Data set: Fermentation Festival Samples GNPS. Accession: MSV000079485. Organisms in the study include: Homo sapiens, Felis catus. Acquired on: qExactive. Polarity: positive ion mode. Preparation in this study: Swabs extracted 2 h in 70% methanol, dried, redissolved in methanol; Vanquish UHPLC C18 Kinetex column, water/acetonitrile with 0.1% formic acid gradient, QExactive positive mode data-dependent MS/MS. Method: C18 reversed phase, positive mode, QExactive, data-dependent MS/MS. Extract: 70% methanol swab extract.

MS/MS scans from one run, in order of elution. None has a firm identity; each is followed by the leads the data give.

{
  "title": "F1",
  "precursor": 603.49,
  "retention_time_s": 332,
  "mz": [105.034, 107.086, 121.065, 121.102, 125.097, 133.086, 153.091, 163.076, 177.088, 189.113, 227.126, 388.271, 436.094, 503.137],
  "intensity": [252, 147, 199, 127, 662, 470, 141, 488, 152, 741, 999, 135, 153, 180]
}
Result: By mass alone: 153.091 C9H13O2+, 133.086 C6H13O3+, 125.097 C8H13O+, 121.102 C9H13+, 121.065 C8H9O+, 107.086 C8H11+. Possible markers: 133.086 (polyethylene glycol unit).

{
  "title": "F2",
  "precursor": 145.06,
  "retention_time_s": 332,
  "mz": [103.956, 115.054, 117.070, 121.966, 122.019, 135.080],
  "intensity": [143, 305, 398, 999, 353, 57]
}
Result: Not annotated.

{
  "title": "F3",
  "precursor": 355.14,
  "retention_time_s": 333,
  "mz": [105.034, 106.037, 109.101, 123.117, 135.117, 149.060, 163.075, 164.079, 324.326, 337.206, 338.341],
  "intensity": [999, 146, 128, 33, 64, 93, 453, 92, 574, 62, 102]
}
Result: By mass alone: 135.117 C10H15+, 109.101 C8H13+.
